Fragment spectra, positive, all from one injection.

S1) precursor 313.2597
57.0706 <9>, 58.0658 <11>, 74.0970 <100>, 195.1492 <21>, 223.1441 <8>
Low-mass fragments fit 74.0970 C4H12N+. Formula candidates: C16H33N4O2+ (62% of fragment height). RT 180 s.

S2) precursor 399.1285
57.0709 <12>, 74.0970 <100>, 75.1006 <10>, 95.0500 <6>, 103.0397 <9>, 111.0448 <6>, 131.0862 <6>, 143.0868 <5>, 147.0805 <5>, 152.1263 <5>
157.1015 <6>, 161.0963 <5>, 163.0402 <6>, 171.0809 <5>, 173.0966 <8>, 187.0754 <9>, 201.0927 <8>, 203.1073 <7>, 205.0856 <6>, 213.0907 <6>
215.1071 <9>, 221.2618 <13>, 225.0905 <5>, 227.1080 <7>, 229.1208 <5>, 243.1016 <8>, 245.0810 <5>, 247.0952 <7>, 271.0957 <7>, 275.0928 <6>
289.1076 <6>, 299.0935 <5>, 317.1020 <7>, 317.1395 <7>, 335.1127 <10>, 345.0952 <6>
Tentative composition C18H23O10+. This scan alone may not settle the call. Much of the strong signal is not assigned to this ion. RT 182 s.

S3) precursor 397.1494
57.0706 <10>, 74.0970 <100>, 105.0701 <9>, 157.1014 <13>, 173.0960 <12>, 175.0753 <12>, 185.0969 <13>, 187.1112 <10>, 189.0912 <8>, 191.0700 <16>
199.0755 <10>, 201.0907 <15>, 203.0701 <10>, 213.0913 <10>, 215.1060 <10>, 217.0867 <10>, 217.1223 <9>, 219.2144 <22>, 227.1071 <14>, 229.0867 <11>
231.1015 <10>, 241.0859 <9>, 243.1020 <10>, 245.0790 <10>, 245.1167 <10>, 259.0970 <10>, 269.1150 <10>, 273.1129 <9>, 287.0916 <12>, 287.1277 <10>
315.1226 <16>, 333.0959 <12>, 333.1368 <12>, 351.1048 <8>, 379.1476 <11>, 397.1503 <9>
Likely formula C19H24O9 ([M+H]+, ion C19H25O9+). RT 183 s.

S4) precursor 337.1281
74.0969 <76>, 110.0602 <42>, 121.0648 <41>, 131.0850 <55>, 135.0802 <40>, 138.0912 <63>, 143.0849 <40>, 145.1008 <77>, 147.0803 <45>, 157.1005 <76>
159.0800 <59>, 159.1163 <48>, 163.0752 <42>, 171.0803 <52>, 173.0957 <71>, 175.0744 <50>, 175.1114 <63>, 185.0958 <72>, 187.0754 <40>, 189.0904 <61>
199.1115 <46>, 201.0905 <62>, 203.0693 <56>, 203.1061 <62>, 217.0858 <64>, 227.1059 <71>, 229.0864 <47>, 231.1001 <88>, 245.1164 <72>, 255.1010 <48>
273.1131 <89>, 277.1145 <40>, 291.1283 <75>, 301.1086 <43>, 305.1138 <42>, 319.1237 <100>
Likely formula C17H20O7 ([M+H]+, ion C17H21O7+). This scan alone may not settle the call. RT 183 s.
Peak assignments: 121.0648 = C8H9O+ | 131.0850 = C10H11+ | 135.0802 = C9H11O+ | 145.1008 = C11H13+ loss of C6H8O7 | 147.0803 = C10H11O+ loss of C7H10O6 | 159.0800 = C11H11O+ loss of C6H10O6 | 159.1163 = C12H15+ loss of C5H6O7 | 163.0752 = C10H11O2+ loss of C7H10O5 | 171.0803 = C12H11O+ loss of C5H10O6 | 173.0957 = C12H13O+ loss of C5H8O6 | 175.1114 = C12H15O+ loss of C5H6O6 | 185.0958 = C13H13O+ loss of C4H8O6 | 187.0754 = C12H11O2+ loss of C5H10O5 | 199.1115 = C14H15O+ loss of C3H6O6 | 217.0858 = C13H13O3+ loss of C4H8O4 | 229.0864 = C14H13O3+ loss of C3H8O4 | 273.1131 = C16H17O4+ loss of CH2O2 + H2O | 301.1086 = C17H17O5+ loss of 2 H2O

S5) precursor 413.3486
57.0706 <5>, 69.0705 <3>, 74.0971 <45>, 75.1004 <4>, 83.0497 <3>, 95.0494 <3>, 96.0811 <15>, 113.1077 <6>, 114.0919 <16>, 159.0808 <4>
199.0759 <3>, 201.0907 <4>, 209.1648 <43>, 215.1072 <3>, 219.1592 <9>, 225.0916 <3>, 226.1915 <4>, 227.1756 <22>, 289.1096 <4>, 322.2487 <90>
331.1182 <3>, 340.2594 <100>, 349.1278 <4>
Low-mass fragments fit 114.0919 C6H12NO+, 113.1077 C6H13N2+, 96.0811 C6H10N+, 74.0971 C4H12N+. RT 184 s.

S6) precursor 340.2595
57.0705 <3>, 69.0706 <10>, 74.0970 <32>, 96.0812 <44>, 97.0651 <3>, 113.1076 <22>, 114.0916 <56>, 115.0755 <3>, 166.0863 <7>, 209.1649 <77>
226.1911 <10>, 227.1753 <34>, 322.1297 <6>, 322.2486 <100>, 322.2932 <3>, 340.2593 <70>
The ion is C18H34N3O3+. Likely class: Lactams. RT 184 s.
Peak assignments: 69.0706 = C5H9+ | 74.0970 = C4H12N+ | 96.0812 = C6H10N+ | 113.1076 = C6H13N2+ | 114.0916 = C6H12NO+ | 166.0863 = C9H12NO2+ loss of C9H22N2O | 209.1649 = C12H21N2O+ loss of C6H13NO2 | 226.1911 = C12H24N3O+ loss of C6H10O2 | 227.1753 = C12H23N2O2+ loss of C6H11NO | 340.2593 = C18H34N3O3+ precursor

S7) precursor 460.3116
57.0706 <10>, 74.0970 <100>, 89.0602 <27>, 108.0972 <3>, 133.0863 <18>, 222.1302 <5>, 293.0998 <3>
Low-mass fragments fit 133.0863 C6H13O3+, 89.0602 C4H9O2+, 74.0970 C4H12N+. Often a marker: 133.0863 (polyethylene glycol unit), 89.0602 (polyethylene glycol unit); isomers are possible. RT 186 s.

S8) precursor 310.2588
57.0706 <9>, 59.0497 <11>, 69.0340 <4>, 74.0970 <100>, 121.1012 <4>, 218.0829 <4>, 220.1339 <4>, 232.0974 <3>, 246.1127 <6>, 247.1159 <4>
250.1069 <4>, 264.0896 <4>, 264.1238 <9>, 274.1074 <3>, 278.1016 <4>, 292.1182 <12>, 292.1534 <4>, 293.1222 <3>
Low-mass fragments fit 74.0970 C4H12N+, 59.0497 C3H7O+. RT 189 s.

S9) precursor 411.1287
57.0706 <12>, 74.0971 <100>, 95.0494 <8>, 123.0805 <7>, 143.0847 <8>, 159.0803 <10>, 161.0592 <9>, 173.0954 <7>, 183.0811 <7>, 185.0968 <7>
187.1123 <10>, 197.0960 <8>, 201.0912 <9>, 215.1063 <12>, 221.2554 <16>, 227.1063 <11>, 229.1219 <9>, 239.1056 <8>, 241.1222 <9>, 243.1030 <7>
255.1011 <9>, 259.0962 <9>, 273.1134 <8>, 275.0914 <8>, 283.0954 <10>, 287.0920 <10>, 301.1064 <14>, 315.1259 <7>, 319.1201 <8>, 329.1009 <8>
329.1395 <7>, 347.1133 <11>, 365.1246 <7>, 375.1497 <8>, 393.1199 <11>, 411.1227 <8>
Tentative composition C19H23O10+. Much of the strong signal is not assigned to this ion. RT 189 s.

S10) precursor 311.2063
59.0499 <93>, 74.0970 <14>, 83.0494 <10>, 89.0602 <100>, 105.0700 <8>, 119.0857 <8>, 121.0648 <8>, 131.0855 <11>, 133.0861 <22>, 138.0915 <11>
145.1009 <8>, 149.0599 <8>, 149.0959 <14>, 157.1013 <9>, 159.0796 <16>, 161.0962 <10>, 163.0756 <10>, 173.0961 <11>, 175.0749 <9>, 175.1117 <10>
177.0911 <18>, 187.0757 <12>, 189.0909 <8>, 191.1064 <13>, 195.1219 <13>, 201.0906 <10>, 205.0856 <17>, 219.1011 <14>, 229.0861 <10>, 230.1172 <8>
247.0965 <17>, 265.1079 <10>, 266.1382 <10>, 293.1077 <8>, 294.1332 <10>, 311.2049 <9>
Tentative composition C14H31O7+. RT 192 s.
Peak assignments: 59.0499 = C3H7O+ | 83.0494 = C5H7O+ | 89.0602 = C4H9O2+ | 105.0700 = C8H9+ | 119.0857 = C9H11+ loss of C5H20O7 | 121.0648 = C8H9O+ loss of C6H22O6 | 131.0855 = C10H11+ loss of C4H20O7 | 133.0861 = C6H13O3+ loss of C8H18O4 | 145.1009 = C11H13+ loss of C3H18O7 | 149.0599 = C9H9O2+ loss of C5H22O5 | 149.0959 = C10H13O+ loss of C4H18O6 | 157.1013 = C12H13+ loss of C2H18O7 | 161.0962 = C11H13O+ loss of C3H18O6 | 163.0756 = C10H11O2+ loss of C4H20O5 | 311.2049 = C14H31O7+ precursor
Chance of each structure for C14H30O7 [M+H]+: COCCOCCOCCOCCOCCOCCOC: 0.05 | CC(CO)OCC(C)OCCOCCOCCOCCO (in silico): 0.03 | CC(O)COC(C)COCCOCCOCCOCCO (in silico): 0.03 | not listed: 0.89

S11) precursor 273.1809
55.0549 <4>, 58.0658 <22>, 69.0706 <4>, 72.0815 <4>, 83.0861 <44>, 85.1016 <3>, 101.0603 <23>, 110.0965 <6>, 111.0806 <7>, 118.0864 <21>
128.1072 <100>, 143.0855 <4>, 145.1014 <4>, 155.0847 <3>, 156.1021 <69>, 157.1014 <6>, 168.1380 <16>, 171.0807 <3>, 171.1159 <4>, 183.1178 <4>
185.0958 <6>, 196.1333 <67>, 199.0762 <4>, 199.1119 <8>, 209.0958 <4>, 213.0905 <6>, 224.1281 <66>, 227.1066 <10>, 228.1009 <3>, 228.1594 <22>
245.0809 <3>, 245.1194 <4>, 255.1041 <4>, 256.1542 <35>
Tentative composition C13H25N2O4+. RT 193 s.
Peak assignments: 55.0549 = C4H7+ | 58.0658 = C3H8N+ | 69.0706 = C5H9+ | 83.0861 = C6H11+ loss of C7H14N2O4 | 101.0603 = C5H9O2+ loss of C8H16N2O2 | 110.0965 = C7H12N+ loss of C6H13NO4 | 111.0806 = C7H11O+ loss of C6H14N2O3 | 118.0864 = C5H12NO2+ loss of C8H13NO2 | 128.1072 = C7H14NO+ loss of C6H11NO3 | 156.1021 = C8H14NO2+ loss of C5H11NO2 | 157.1014 = C12H13+ loss of CH12N2O4 | 168.1380 = C10H18NO+ loss of C3H7NO3 | 196.1333 = C11H18NO2+ loss of C2H7NO2 | 224.1281 = C12H18NO3+ loss of CH7NO | 228.1594 = C12H22NO3+ loss of CH3NO | 256.1542 = C13H22NO4+ loss of NH3

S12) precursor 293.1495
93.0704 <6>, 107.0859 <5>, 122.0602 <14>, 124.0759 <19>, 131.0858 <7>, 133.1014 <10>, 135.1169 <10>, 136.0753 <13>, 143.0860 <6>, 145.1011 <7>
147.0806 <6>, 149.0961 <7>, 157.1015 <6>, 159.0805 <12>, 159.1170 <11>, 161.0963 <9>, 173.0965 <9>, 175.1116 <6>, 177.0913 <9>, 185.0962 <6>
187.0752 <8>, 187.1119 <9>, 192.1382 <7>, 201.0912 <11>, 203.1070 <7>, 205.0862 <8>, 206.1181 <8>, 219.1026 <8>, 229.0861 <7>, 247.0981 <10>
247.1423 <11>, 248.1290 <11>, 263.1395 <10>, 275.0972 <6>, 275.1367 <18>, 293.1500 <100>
Tentative composition C15H21N2O4+. RT 194 s.
Peak assignments: 93.0704 = C7H9+ | 107.0859 = C8H11+ loss of C7H10N2O4 | 122.0602 = C7H8NO+ loss of C8H13NO3 | 124.0759 = C7H10NO+ loss of C8H11NO3 | 131.0858 = C10H11+ loss of C5H10N2O4 | 133.1014 = C10H13+ loss of C5H8N2O4 | 135.1169 = C10H15+ loss of C5H6N2O4 | 136.0753 = C8H10NO+ loss of C7H11NO3 | 143.0860 = C11H11+ loss of C4H10N2O4 | 145.1011 = C11H13+ loss of C4H8N2O4 | 147.0806 = C10H11O+ loss of C5H10N2O3 | 149.0961 = C10H13O+ loss of C5H8N2O3 | 157.1015 = C12H13+ loss of C3H8N2O4 | 159.0805 = C11H11O+ loss of C4H10N2O3 | 159.1170 = C12H15+ loss of C3H6N2O4 | 161.0963 = C11H13O+ loss of C4H8N2O3 | 173.0965 = C12H13O+ loss of C3H8N2O3 | 175.1116 = C12H15O+ loss of C3H6N2O3 | 177.0913 = C11H13O2+ loss of C4H8N2O2 | 185.0962 = C13H13O+ loss of C2H8N2O3 | 187.0752 = C12H11O2+ loss of C3H10N2O2 | 187.1119 = C13H15O+ loss of C2H6N2O3 | 192.1382 = C12H18NO+ loss of C3H3NO3 | 201.0912 = C13H13O2+ loss of C2H8N2O2 | 203.1070 = C13H15O2+ loss of C2H6N2O2 | 205.0862 = C12H13O3+ loss of C3H8N2O | 206.1181 = C12H16NO2+ loss of C3H5NO2 | 219.1026 = C13H15O3+ loss of C2H6N2O | 229.0861 = C14H13O3+ loss of CH8N2O | 247.0981 = C14H15O4+ loss of CH6N2 | 248.1290 = C14H18NO3+ loss of CH3NO | 263.1395 = C14H19N2O3+ loss of CH2O | 293.1500 = C15H21N2O4+ precursor

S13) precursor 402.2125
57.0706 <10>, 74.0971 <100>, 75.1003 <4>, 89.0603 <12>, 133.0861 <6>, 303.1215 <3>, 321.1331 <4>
Formula candidates: C19H32NO8+ (52% of fragment height). Assuming C19H32NO8+: main product ions: 133.0861 C6H13O3+, 89.0603 C4H9O2+, 57.0706 C4H9+. RT 194 s.

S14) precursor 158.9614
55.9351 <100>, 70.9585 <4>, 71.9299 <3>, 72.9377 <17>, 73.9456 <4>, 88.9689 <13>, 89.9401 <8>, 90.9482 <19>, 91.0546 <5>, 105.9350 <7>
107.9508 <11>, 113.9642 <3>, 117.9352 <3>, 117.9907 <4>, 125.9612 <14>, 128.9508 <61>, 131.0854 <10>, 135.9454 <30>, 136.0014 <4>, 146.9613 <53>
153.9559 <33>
Likely inorganic or metal-containing ion. RT 195 s.

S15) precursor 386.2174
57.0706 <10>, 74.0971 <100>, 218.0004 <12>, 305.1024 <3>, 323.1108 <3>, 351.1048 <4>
Low-mass fragments fit 74.0971 C4H12N+. Formula candidates: C19H32NO7+ (33% of fragment height). RT 198 s.

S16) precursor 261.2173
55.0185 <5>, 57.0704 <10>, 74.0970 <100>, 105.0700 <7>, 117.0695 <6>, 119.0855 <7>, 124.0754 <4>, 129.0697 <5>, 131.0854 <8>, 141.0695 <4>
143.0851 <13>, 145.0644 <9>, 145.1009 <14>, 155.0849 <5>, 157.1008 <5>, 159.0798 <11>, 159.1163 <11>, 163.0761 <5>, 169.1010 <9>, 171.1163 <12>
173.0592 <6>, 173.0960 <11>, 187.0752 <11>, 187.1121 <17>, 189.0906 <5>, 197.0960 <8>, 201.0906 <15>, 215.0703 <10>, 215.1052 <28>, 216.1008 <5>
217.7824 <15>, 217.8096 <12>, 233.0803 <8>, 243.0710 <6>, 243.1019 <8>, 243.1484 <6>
Low-mass fragments fit 74.0970 C4H12N+, 57.0704 C4H9+. RT 199 s.

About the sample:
Source given for the study: environmental samples
Acquired on: Q Exactive
This injection: setting: CTD cast seawater; material: seawater dissolved organic matter (PPL extract); method: LC-MS/MS positive mode, Q Exactive
Dataset: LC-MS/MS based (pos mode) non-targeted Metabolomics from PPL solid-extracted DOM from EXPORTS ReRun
Tags: dom, EXPORTS, Marine Metabolomics
